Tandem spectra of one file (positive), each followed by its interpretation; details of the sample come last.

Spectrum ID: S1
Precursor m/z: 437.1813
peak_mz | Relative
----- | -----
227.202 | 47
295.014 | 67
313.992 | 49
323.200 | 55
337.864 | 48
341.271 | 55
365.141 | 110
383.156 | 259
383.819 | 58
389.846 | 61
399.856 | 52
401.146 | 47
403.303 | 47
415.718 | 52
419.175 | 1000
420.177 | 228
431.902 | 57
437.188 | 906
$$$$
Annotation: Candidate ion formulas, none certain: C23H25N4O5+ (score 0.14, explains 43%). Observed at 372 s.

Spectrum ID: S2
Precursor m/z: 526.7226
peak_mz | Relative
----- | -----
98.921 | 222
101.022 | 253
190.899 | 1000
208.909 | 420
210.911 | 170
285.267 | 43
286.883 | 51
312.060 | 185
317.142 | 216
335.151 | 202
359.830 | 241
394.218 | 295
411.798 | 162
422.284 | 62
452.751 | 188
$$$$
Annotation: Reads as inorganic or metal-containing ion. A better scan would help confirm this. Confidence 0.73. Observed at 541 s.

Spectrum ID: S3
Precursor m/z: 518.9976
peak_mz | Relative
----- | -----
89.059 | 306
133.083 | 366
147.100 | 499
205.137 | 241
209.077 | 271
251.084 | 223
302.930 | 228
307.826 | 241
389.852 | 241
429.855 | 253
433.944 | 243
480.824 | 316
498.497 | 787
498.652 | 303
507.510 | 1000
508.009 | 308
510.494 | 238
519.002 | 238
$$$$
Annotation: Low-mass fragments fit 89.059 C4H9O2+. Often a marker: 89.059 (polyethylene glycol unit); isomers are possible. Observed at 305 s.

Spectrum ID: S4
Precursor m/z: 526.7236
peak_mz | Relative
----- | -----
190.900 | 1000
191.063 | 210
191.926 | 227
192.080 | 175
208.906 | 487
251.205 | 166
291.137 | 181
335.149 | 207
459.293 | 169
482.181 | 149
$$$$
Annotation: Reads as inorganic or metal-containing ion. A better scan would help confirm this. Confidence 0.71. Observed at 542 s.

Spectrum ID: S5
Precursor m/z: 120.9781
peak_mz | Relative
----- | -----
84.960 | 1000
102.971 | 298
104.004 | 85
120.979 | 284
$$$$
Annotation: Reads as inorganic or metal-containing ion. A better scan would help confirm this. Confidence 0.77. Observed at 334 s.

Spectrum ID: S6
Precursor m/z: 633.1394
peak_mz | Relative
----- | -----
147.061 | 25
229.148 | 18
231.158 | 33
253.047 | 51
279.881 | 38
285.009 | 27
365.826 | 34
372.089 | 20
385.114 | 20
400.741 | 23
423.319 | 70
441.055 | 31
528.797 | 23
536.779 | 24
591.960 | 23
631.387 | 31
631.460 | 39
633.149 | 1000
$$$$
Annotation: Best ion formula, uncertain: C27H30NaO16+. A better scan would help confirm this. Observed at 488 s.

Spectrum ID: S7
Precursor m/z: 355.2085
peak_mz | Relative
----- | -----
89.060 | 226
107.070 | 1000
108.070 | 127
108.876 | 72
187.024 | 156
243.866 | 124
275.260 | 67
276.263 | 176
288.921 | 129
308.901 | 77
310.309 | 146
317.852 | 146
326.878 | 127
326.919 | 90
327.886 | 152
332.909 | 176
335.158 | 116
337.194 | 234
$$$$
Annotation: Candidate ion formulas, none certain: C14H31N2O8+ (score 0.21, explains 32%); C19H31O6+ (score 0.09, explains 25%). Low-mass fragments fit 107.070 C4H11O3+, 89.060 C4H9O2+. Often a marker: 89.060 (polyethylene glycol unit); isomers are possible. Observed at 365 s.

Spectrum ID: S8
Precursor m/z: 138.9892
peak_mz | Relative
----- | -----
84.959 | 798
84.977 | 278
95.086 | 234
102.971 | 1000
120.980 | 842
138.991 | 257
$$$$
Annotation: Best ion formula, uncertain: C3H7O2S2+. A better scan would help confirm this. Observed at 335 s.

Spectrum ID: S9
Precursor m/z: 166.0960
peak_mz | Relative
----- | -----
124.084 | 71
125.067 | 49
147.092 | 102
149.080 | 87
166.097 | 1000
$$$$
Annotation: Best ion formula, uncertain: C8H12N3O+. A better scan would help confirm this. Observed at 561 s.

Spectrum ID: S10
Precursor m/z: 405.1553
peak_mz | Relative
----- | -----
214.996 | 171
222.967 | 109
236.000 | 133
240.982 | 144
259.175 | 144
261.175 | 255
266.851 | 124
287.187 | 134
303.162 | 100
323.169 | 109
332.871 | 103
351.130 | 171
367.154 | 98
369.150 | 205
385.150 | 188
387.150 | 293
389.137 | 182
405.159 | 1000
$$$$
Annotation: Candidate ion formulas, none certain: C20H23F2N4OS+ (score 0.87, explains 74%). If right, neutral C20H22F2N4OS, [M+H]+. Assuming C20H23F2N4OS+: main product ions: 387.150 C20H21F2N4S+, 385.150 C20H22FN4OS+, 369.150 C20H19F2N4O+, 351.130 C18H21F2N2OS+, 287.187 C16H23N4O+, 261.175 C16H22FN2+, 236.000 C11H4F2NOS+. Losses from the precursor: HF to 385.150. Observed at 349 s.

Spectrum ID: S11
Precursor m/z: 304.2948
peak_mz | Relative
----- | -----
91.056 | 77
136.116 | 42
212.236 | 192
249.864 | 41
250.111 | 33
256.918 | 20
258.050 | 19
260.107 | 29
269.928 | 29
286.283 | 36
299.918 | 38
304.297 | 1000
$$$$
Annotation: Candidate ion formulas, none certain: C16H38N3O2+ (score 0.40, explains 38%). Losses from the precursor: H2O to 286.283. Observed at 340 s.

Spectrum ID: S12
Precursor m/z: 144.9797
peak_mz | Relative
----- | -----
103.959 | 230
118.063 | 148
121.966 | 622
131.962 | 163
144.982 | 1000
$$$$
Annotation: Reads as inorganic or metal-containing ion. Confidence 0.80. Observed at 553 s.

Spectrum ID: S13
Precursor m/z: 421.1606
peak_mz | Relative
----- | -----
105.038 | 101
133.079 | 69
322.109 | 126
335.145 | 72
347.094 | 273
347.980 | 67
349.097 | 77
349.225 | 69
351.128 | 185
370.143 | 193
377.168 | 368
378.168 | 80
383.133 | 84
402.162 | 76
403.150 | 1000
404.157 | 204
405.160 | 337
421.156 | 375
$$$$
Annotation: Losses from the precursor: H2O to 403.150, CO2 to 377.168. Observed at 353 s.

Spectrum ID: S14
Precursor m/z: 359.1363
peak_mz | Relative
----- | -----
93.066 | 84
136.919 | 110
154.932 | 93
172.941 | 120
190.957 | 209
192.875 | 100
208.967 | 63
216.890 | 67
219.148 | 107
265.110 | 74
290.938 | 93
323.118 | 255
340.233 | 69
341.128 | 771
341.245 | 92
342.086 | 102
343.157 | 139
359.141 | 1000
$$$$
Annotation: Candidate ion formulas, none certain: C17H19N4O5+ (score 0.17, explains 34%). Losses from the precursor: H2O to 341.128, 2 H2O to 323.118. Observed at 328 s.

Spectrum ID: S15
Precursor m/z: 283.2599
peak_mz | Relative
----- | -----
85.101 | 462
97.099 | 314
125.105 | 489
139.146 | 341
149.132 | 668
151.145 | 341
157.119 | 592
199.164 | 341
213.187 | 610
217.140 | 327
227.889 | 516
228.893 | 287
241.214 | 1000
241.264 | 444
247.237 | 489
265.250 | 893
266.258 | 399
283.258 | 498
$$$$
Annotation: Composition C18H35O2+; not identified further. A better scan would help confirm this. Observed at 464 s.

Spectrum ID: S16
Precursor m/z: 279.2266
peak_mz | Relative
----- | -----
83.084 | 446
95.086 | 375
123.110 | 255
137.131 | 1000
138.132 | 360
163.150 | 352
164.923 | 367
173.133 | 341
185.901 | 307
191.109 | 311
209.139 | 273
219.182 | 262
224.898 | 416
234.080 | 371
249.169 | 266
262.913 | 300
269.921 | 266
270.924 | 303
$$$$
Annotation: Low-mass fragments fit 83.084 C6H11+. Observed at 360 s.

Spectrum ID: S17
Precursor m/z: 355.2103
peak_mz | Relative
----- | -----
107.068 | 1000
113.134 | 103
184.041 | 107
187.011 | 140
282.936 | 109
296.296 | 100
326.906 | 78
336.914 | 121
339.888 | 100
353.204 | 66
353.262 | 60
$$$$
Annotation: Low-mass fragments fit 113.134 C8H17+, 107.068 C4H11O3+. Observed at 362 s.

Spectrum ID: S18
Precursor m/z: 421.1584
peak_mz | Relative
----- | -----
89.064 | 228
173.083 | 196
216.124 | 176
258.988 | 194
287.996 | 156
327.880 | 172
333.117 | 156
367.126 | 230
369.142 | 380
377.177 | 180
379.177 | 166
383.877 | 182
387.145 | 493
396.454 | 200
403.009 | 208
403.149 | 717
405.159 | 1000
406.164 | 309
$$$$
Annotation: Candidate ion formulas, none certain: C21H23F2N2O5+ (score 0.11, explains 57%). Losses from the precursor: H2O to 403.149, 3 H2O to 367.126. Observed at 355 s.

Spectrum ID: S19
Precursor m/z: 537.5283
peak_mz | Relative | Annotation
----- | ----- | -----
281.295 | 146 | C18H37N2+
282.278 | 816 | C18H36NO+
283.281 | 125 | 
299.304 | 242 | C18H39N2O+
537.535 | 1000 | C34H69N2O2+ precursor
$$$$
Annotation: [M+H]+ of C34H68N2O2; a weak lead is N-[2-(hexadecanoylamino)ethyl]hexadecanamide, CCCCCCCCCCCCCCCC(=O)NCCNC(=O)CCCCCCCCCCCCCCC or something close to it. Confidence 0.67. Observed at 533 s.
Ranked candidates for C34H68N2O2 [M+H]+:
- N-[2-(hexadecanoylamino)ethyl]hexadecanamide, CCCCCCCCCCCCCCCC(=O)NCCNC(=O)CCCCCCCCCCCCCCC 67%
- other 33%

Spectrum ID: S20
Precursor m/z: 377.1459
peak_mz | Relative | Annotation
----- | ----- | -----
136.918 | 149 | 
154.931 | 126 | 
172.947 | 211 | 
190.957 | 264 | 
213.918 | 74 | 
249.025 | 62 | 
305.109 | 122 | C22H13N2+ loss of H8O4
323.115 | 365 | 
324.125 | 67 | C19H18NO4+ loss of C3H3N
341.128 | 980 | C22H17N2O2+ loss of 2 H2O
342.128 | 122 | 
357.825 | 97 | 
359.143 | 1000 | C22H19N2O3+ loss of H2O
360.131 | 85 | 
361.136 | 154 | 
368.870 | 99 | 
375.131 | 81 | 
377.151 | 225 | C22H21N2O4+ precursor
$$$$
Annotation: Best ion formula, uncertain: C22H21N2O4+. A better scan would help confirm this. Confidence 0.70. Observed at 327 s.
Ranked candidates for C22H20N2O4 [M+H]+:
- 2,5-bis(4-methylanilino)terephthalic acid, Cc1ccc(Nc2cc(C(=O)O)c(Nc3ccc(C)cc3)cc2C(=O)O)cc1 24%
- 2,5-bis(2-methylanilino)terephthalic acid, Cc1ccccc1Nc1cc(C(=O)O)c(Nc2ccccc2C)cc1C(=O)O 6%
- other 70%

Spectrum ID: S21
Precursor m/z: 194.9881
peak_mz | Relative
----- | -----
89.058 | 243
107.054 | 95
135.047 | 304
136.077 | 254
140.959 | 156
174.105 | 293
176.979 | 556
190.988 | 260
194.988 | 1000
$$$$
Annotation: Losses from the precursor: H2O to 176.979. Observed at 300 s.

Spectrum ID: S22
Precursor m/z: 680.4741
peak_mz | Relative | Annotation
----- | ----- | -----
168.913 | 99 | 
327.080 | 138 | 
372.953 | 72 | 
383.140 | 256 | C22H24O4P+
408.065 | 126 | 
439.201 | 184 | C26H32O4P+
440.205 | 133 | 
495.266 | 587 | C30H40O4P+ loss of C12H27N
496.272 | 309 | 
497.277 | 99 | 
551.323 | 505 | C34H48O4P+ loss of C8H19N
552.328 | 106 | 
607.386 | 331 | C38H56O4P+ loss of C4H11N
608.393 | 256 | C37H55NO4P+ loss of C5H12
609.396 | 77 | 
663.453 | 1000 | C42H64O4P+ loss of NH3
664.458 | 307 | 
665.454 | 158 | 
$$$$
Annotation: Best ion formula, uncertain: C42H67NO4P+. Confidence 0.63. Observed at 542 s.

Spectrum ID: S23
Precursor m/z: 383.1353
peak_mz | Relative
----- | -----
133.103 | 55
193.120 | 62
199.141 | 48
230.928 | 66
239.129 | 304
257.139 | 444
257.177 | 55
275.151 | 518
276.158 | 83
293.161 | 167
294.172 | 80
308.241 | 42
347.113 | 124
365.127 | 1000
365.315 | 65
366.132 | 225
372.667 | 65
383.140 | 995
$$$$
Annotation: Losses from the precursor: H2O to 365.127, 2 H2O to 347.113. Observed at 322 s.

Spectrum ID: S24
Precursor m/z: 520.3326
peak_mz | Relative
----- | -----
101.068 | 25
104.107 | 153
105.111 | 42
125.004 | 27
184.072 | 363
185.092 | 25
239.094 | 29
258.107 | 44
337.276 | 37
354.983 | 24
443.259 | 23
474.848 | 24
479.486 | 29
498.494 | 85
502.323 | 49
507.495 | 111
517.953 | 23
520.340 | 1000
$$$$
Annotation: Losses from the precursor: H2O to 502.323. Low-mass fragments fit 104.107 C5H14NO+. Often a marker: 104.107 (choline); isomers are possible. Observed at 342 s.

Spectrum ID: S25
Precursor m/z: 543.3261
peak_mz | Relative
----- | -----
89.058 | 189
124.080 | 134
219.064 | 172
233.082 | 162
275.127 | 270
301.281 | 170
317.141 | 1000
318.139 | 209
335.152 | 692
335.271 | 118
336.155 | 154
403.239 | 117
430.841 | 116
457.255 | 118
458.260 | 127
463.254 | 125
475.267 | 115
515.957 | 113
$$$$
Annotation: Losses from the precursor: C5H8 to 475.267. Low-mass fragments fit 89.058 C4H9O2+. Often a marker: 89.058 (polyethylene glycol unit); isomers are possible. Observed at 386 s.

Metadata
Source: Homo sapiens
Acquired on: maXis
Preparation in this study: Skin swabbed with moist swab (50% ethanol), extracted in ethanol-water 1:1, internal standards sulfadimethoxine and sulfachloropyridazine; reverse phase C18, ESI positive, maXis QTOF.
Material: facial skin swab
Clinical group: healthy
Extract: ethanol-water 1:1
Method: C18 reverse phase, ESI positive, maXis
Study: Shiseido skin samples
